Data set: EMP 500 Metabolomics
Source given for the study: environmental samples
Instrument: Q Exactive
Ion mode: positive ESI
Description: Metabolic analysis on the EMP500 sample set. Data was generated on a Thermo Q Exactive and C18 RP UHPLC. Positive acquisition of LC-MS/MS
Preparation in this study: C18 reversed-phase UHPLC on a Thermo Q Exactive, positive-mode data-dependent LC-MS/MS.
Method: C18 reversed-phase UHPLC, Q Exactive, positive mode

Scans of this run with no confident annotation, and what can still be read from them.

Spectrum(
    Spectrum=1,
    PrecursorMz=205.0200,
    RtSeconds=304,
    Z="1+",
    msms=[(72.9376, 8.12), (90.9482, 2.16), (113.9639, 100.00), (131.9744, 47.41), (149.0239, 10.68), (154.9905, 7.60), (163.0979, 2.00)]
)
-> Likely inorganic or metal-containing ion.

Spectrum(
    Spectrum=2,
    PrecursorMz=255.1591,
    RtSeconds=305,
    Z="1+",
    msms=[(57.0704, 30.62, "C4H9+"), (69.0703, 16.66, "C5H9+"), (71.0858, 12.71, "C5H11+"), (80.9481, 33.91), (83.0856, 18.98, "C6H11+"), (95.0856, 15.20, "C7H11+"), (97.1013, 13.16, "C7H13+"), (109.1013, 22.28, "C8H13+"), (111.0805, 9.73, "C7H11O+"), (123.1169, 9.58, "C9H15+"), (139.0756, 11.20, "C8H11O2+"), (149.1329, 16.66, "C11H17+"), (151.1481, 13.16, "C11H19+"), (195.1382, 100.00, "C12H19O2+ loss of C2H4O2")]
)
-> Ion formula probably C14H23O4+.

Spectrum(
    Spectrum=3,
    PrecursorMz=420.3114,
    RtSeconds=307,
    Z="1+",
    msms=[(57.0706, 6.38, "C4H9+"), (71.0861, 4.57, "C5H11+"), (80.9484, 3.87), (82.9451, 3.50), (89.0599, 30.88), (107.9695, 2.58), (133.0865, 16.78), (149.0240, 15.83, "C8H5O3+"), (219.0106, 3.13), (233.1562, 3.38), (239.1496, 6.29), (277.2651, 2.77), (343.2274, 100.00, "C22H31O3+ loss of C3H11NO"), (344.2323, 11.43)]
)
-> C25H42NO4+; most likely C25H38O4 as [M+NH4]+. No structure assigned.

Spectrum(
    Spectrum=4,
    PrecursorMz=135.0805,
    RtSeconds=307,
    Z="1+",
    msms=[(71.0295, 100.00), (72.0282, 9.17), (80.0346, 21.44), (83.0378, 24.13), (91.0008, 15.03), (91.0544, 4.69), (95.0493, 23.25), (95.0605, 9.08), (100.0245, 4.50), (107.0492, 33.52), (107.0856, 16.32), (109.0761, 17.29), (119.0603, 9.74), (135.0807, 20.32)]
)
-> Composition C9H11O+; not identified further.

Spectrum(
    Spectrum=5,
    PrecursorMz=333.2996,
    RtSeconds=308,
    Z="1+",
    msms=[(57.0704, 7.26, "C4H9+"), (58.0657, 4.21), (71.0859, 12.00, "C5H11+"), (85.1014, 2.95), (89.0598, 100.00), (91.0543, 11.47, "C7H7+"), (99.0803, 4.83, "C6H11O+"), (107.0701, 5.04, "C4H11O3+"), (133.0862, 11.41), (151.0967, 59.08, "C6H15O4+"), (240.2699, 3.73)]
)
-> Tentatively 2-[2-(2-tridecoxyethoxy)ethoxy]ethanol, CCCCCCCCCCCCCOCCOCCOCCO or a related isomer (C19H40O4, [M+H]+). Likely class: Organooxygen compounds.
Possible structures for C19H40O4 [M+H]+ (probability): 2-[2-(2-tridecoxyethoxy)ethoxy]ethanol, CCCCCCCCCCCCCOCCOCCOCCO 61%; 2-[2-[2-(11-methyldodecoxy)ethoxy]ethoxy]ethanol, CC(C)CCCCCCCCCCOCCOCCOCCO 4%; other 35%

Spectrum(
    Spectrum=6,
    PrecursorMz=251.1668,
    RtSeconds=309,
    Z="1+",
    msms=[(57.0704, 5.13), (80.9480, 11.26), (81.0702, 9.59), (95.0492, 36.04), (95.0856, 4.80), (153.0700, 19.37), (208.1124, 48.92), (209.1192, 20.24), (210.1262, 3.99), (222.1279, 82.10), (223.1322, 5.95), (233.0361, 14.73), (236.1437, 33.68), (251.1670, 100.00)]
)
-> Mass differences fit C3H6 to 209.1192. Low-mass fragments fit 57.0704 C4H9+. Formula: undetermined. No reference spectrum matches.

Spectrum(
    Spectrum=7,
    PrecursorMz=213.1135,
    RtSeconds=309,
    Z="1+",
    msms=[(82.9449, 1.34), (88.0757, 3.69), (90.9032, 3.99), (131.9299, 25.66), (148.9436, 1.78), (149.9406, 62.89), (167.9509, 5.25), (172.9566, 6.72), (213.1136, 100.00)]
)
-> Likely inorganic or metal-containing ion.

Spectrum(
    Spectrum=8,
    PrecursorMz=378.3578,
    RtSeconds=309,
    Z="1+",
    msms=[(57.0704, 7.28, "C4H9+"), (71.0859, 5.80, "C5H11+"), (80.9480, 15.01), (89.0598, 100.00), (90.0631, 3.78), (107.0703, 4.62, "C4H11O3+"), (117.9135, 3.11), (133.0861, 35.69), (151.0967, 68.60, "C6H15O4+"), (195.1229, 37.77), (196.1264, 5.56)]
)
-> Ion formula probably C21H48NO4+.
Possible structures for C21H44O4 [M+NH4]+ (probability): 2-[2-(2-pentadecoxyethoxy)ethoxy]ethanol, CCCCCCCCCCCCCCCOCCOCCOCCO 47%; other 53%

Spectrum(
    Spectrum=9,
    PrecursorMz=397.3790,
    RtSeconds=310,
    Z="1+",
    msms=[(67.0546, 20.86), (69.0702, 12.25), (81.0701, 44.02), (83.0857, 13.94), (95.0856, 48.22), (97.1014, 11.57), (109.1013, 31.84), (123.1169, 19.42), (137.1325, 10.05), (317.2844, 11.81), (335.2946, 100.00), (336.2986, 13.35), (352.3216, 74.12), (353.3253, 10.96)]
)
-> Mass differences fit C2H7N to 352.3216. Low-mass fragments fit 137.1325 C10H17+, 123.1169 C9H15+, 109.1013 C8H13+, 97.1014 C7H13+, 95.0856 C7H11+, 83.0857 C6H11+, 81.0701 C6H9+, 69.0702 C5H9+, 67.0546 C5H7+. Tentative formulas, best first: C24H49N2O2+ 0.13. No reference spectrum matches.

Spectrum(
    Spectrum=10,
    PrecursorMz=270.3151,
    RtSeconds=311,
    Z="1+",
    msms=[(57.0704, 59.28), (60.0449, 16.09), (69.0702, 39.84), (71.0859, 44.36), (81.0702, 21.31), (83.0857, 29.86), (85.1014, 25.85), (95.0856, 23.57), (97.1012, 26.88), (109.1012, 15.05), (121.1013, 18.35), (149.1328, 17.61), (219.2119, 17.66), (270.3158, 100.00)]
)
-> Composition C18H40N+; not identified further.

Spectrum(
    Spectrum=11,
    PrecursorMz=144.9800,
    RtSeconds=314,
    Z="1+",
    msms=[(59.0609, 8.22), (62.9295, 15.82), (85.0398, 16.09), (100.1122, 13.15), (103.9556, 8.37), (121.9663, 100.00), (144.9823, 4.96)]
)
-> Likely inorganic or metal-containing ion. A better scan would help confirm this.

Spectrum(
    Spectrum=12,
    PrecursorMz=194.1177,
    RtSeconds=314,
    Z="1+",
    msms=[(58.0656, 16.42, "C3H8N+"), (89.0600, 1.64), (107.0492, 3.11, "C7H7O+ loss of C4H9NO"), (135.0442, 51.90, "C8H7O2+ loss of C3H9N"), (136.0479, 2.58), (194.1177, 100.00, "C11H16NO2+ precursor")]
)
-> C11H16NO2+; most likely C11H16NO2 as [M]+. No structure assigned.
Possible structures for C11H16NO2 [M]+ (probability): (4-carboxyphenyl)methyl-trimethylazanium, C[N+](C)(C)Cc1ccc(C(=O)O)cc1 57%; (3-carboxyphenyl)methyl-trimethylazanium, C[N+](C)(C)Cc1cccc(C(=O)O)c1 6%; other 37%

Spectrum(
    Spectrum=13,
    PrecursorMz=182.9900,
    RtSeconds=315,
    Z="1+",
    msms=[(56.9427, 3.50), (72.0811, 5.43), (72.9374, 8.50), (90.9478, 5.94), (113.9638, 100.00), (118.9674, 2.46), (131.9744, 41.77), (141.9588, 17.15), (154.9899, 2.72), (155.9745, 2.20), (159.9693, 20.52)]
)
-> Likely inorganic or metal-containing ion.

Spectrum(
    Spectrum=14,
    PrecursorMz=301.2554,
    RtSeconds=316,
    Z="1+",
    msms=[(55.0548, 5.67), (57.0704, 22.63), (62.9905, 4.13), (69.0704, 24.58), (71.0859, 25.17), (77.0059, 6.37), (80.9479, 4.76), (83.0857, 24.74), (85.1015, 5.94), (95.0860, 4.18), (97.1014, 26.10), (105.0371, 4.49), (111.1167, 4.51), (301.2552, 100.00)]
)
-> Low-mass fragments fit 111.1167 C8H15+, 97.1014 C7H13+, 95.0860 C7H11+, 85.1015 C6H13+, 83.0857 C6H11+, 71.0859 C5H11+, 69.0704 C5H9+, 57.0704 C4H9+, 55.0548 C4H7+. Tentative formulas, best first: C18H37OS+ 0.18. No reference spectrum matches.

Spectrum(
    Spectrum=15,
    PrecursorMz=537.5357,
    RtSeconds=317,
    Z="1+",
    msms=[(281.2950, 27.05, "C18H37N2+"), (282.2786, 100.00, "C18H36NO+"), (283.2822, 9.86), (299.3053, 21.90, "C18H39N2O+"), (300.3078, 3.23), (457.3506, 3.16), (537.5336, 4.28, "C34H69N2O2+ precursor")]
)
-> Tentatively N-[2-(hexadecanoylamino)ethyl]hexadecanamide, CCCCCCCCCCCCCCCC(=O)NCCNC(=O)CCCCCCCCCCCCCCC or a related isomer (C34H68N2O2, [M+H]+). Likely class: Fatty Acyls.
Possible structures for C34H68N2O2 [M+H]+ (probability): N-[2-(hexadecanoylamino)ethyl]hexadecanamide, CCCCCCCCCCCCCCCC(=O)NCCNC(=O)CCCCCCCCCCCCCCC 68%; other 32%

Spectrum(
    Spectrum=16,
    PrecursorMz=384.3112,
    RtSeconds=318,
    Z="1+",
    msms=[(57.0704, 18.24, "C4H9+"), (59.0496, 38.40, "C3H7O+"), (71.0859, 36.69, "C5H11+"), (80.9480, 100.00), (82.9451, 26.93), (85.1016, 17.86, "C6H13+"), (95.0858, 22.31, "C7H11+"), (103.0754, 49.15, "C5H11O2+"), (109.1015, 11.50, "C8H13+"), (121.0647, 39.09, "C8H9O+"), (123.1171, 10.27, "C9H15+"), (165.0911, 24.87, "C10H13O2+"), (241.1436, 47.12, "C13H21O4+"), (349.3105, 18.66)]
)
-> C22H42NO4+; most likely C22H38O4 as [M+NH4]+. No structure assigned.
Possible structures for C22H38O4 [M+NH4]+ (probability): CCCCCCC(C)(C)c1ccc(OCCOCCOCCOC)cc1 (in silico) 13%; other 87%

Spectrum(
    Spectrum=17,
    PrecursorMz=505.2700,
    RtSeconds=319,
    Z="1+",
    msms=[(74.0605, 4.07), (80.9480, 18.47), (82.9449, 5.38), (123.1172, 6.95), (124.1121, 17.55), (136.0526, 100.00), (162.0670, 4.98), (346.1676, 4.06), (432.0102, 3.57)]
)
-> Low-mass fragments fit 124.1121 C8H14N+, 123.1172 C9H15+. Tentative formulas, best first: C30H37N2O5+ 0.09. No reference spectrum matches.

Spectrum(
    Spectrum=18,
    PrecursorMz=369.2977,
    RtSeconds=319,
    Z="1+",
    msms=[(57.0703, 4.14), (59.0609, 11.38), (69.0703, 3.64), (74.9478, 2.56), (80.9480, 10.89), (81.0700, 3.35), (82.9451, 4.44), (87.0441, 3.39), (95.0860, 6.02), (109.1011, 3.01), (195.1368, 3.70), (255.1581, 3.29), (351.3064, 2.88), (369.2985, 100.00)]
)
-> Ion formula probably C22H41O4+. A better scan would help confirm this.

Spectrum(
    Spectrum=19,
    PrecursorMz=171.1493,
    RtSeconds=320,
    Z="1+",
    msms=[(59.0608, 7.33, "C2H7N2+"), (69.0701, 3.06, "C5H9+"), (72.0447, 49.73, "C3H6NO+ loss of C6H13N"), (83.0856, 14.21, "C6H11+ loss of C3H8N2O"), (88.9082, 4.04), (89.0710, 73.10, "C3H9N2O+ loss of C6H10"), (89.9063, 3.94), (100.1122, 55.13, "C6H14N+ loss of C3H5NO"), (111.0550, 2.68), (111.0912, 3.68, "C6H11N2+ loss of C3H8O"), (130.0613, 75.63), (147.9453, 11.10), (148.9435, 6.17), (171.1493, 100.00, "C9H19N2O+ precursor")]
)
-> C9H19N2O+; most likely C9H18N2O as [M+H]+. No structure assigned.

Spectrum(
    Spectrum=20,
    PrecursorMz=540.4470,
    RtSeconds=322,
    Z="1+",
    msms=[(57.0704, 18.19, "C4H9+"), (73.0287, 10.41, "C3H5O2+"), (80.9480, 16.06), (89.0598, 100.00), (133.0861, 82.13), (177.1131, 19.49), (203.1073, 4.71, "C13H15O2+"), (239.1495, 3.28), (256.2640, 3.69), (259.1694, 14.45, "C17H23O2+"), (283.2814, 12.41), (284.2860, 13.35), (327.2013, 42.55, "C14H31O8+"), (361.2384, 3.98)]
)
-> Tentatively CCCCCCCCCCCCCCOCCOCCOCCOCCOCCOCCOCCO or a related isomer (C28H58O8, [M+NH4]+). Likely class: Organooxygen compounds.
Possible structures for C28H58O8 [M+NH4]+ (probability): CCCCCCCCCCCCCCOCCOCCOCCOCCOCCOCCOCCO 58%; other 42%

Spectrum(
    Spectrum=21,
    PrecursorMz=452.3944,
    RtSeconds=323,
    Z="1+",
    msms=[(57.0705, 4.31, "C4H9+"), (71.0859, 2.34), (80.9479, 7.70), (89.0598, 100.00), (101.0711, 4.75), (133.0861, 69.63), (151.0969, 6.56, "C6H15O4+"), (177.1124, 10.76), (195.1229, 5.27, "C8H19O5+"), (239.1492, 71.83, "C10H23O6+"), (240.1527, 5.11)]
)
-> Likely CCCCCCCCCCCCCCOCCOCCOCCOCCOCCO or a close isomer (C24H50O6, [M+NH4]+). Likely class: Organooxygen compounds.
Possible structures for C24H50O6 [M+NH4]+ (probability): CCCCCCCCCCCCCCOCCOCCOCCOCCOCCO 74%; other 26%

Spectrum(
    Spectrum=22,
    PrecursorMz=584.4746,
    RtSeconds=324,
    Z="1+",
    msms=[(57.0704, 27.64, "C4H9+"), (71.0858, 32.13, "C5H11+"), (73.0289, 4.82, "C3H5O2+"), (73.0653, 5.35, "C4H9O+"), (80.9482, 17.16), (85.1014, 14.15, "C6H13+"), (89.0598, 100.00, "C4H9O2+"), (133.0860, 51.86, "C6H13O3+"), (177.1131, 19.60, "C8H17O4+"), (282.2778, 8.30, "C18H36NO+"), (283.2835, 16.89), (300.3105, 4.69), (371.2267, 5.12, "C16H35O9+"), (538.5415, 7.12)]
)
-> Tentatively CCCCCCCCCCCCCCOCCOCCOCCOCCOCCOCCOCCOCCO or a related isomer (C30H62O9, [M+NH4]+). Likely class: Organooxygen compounds.
Possible structures for C30H62O9 [M+NH4]+ (probability): CCCCCCCCCCCCCCOCCOCCOCCOCCOCCOCCOCCOCCO 58%; other 42%

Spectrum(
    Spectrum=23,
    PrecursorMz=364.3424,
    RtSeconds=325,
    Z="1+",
    msms=[(57.0705, 3.18), (71.0859, 2.64), (73.0288, 4.99, "C3H5O2+"), (89.0599, 89.89), (107.0704, 5.18, "C4H11O3+"), (133.0861, 13.12), (151.0968, 100.00, "C6H15O4+"), (152.1000, 3.06)]
)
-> Tentatively 2-[2-(2-tetradecoxyethoxy)ethoxy]ethanol, CCCCCCCCCCCCCCOCCOCCOCCO or a related isomer (C20H42O4, [M+NH4]+). Likely class: Organooxygen compounds.
Possible structures for C20H42O4 [M+NH4]+ (probability): 2-[2-(2-tetradecoxyethoxy)ethoxy]ethanol, CCCCCCCCCCCCCCOCCOCCOCCO 59%; other 41%

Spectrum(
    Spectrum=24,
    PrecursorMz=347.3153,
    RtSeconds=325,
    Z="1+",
    msms=[(57.0704, 44.46, "C4H9+"), (69.0701, 2.39), (80.9480, 13.45), (82.9449, 3.25), (89.0598, 100.00), (107.0702, 4.68, "C4H11O3+"), (109.1015, 2.44), (128.8690, 2.34), (133.0858, 13.77), (151.0968, 60.79, "C6H15O4+"), (151.9258, 2.35), (161.0971, 2.89), (189.1276, 10.42), (265.2543, 2.35)]
)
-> Likely 2-[2-(2-tetradecoxyethoxy)ethoxy]ethanol, CCCCCCCCCCCCCCOCCOCCOCCO or a close isomer (C20H42O4, [M+H]+). Likely class: Organooxygen compounds.
Possible structures for C20H42O4 [M+H]+ (probability): 2-[2-(2-tetradecoxyethoxy)ethoxy]ethanol, CCCCCCCCCCCCCCOCCOCCOCCO 72%; other 28%

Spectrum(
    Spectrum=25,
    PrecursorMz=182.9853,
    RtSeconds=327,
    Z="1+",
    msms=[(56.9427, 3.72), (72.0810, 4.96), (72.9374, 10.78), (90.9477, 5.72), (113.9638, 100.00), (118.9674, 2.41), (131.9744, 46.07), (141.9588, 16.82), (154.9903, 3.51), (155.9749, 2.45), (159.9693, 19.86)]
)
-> Likely inorganic or metal-containing ion.

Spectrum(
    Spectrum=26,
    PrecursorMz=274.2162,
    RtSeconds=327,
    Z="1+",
    msms=[(70.0654, 1.58, "C4H8N+"), (80.9480, 5.46), (81.0701, 1.60, "C6H9+"), (84.8845, 1.28), (88.0757, 6.07, "C4H10NO+"), (95.0855, 2.02, "C7H11+"), (102.0919, 1.26, "C5H12NO+"), (106.0863, 4.42), (109.1007, 1.48, "C8H13+"), (149.1320, 1.34, "C11H17+"), (163.1119, 1.62, "C11H15O+"), (240.0572, 1.01), (256.2639, 2.48), (274.2167, 100.00, "C18H28NO+ precursor")]
)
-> Ion formula probably C18H28NO+.

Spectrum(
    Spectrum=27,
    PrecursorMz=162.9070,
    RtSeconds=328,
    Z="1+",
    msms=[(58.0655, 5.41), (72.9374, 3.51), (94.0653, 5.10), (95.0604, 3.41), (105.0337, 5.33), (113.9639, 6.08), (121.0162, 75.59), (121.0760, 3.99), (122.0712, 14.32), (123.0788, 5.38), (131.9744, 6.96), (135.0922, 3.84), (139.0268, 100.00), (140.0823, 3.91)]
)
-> Formula: undetermined. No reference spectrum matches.

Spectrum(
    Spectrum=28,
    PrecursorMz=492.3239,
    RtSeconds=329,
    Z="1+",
    msms=[(57.0704, 9.26, "C4H9+"), (101.0710, 2.19), (251.0467, 44.63, "C12H12O4P+"), (307.1089, 63.23, "C16H20O4P+"), (308.1128, 5.83), (363.1725, 100.00, "C20H28O4P+"), (364.1760, 10.89), (419.2349, 41.14, "C24H36O4P+ loss of C4H11N"), (420.2381, 4.60), (475.2975, 12.02, "C28H44O4P+ loss of NH3"), (476.3044, 2.04)]
)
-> [M+NH4]+ of C28H43O4P; best candidate, uncertain: bis(2,4-ditert-butylphenyl) hydrogen phosphate, CC(C)(C)c1ccc(OP(=O)(O)Oc2ccc(C(C)(C)C)cc2C(C)(C)C)c(C(C)(C)C)c1. Likely class: Organic phosphoric acids and derivatives.
Possible structures for C28H43O4P [M+NH4]+ (probability): bis(2,4-ditert-butylphenyl) hydrogen phosphate, CC(C)(C)c1ccc(OP(=O)(O)Oc2ccc(C(C)(C)C)cc2C(C)(C)C)c(C(C)(C)C)c1 64%; bis(2,6-ditert-butylphenyl) hydrogen phosphate, CC(C)(C)c1cccc(C(C)(C)C)c1OP(=O)(O)Oc1c(C(C)(C)C)cccc1C(C)(C)C 4%; bis(3,5-ditert-butylphenyl) hydrogen phosphate, CC(C)(C)c1cc(OP(=O)(O)Oc2cc(C(C)(C)C)cc(C(C)(C)C)c2)cc(C(C)(C)C)c1 3%; other 29%

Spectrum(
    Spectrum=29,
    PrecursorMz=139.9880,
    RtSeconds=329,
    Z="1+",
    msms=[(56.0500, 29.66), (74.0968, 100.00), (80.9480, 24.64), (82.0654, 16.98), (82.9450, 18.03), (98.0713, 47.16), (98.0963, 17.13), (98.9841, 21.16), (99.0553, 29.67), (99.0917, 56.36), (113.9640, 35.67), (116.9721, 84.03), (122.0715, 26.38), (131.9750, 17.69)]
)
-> Likely inorganic or metal-containing ion. A better scan would help confirm this.
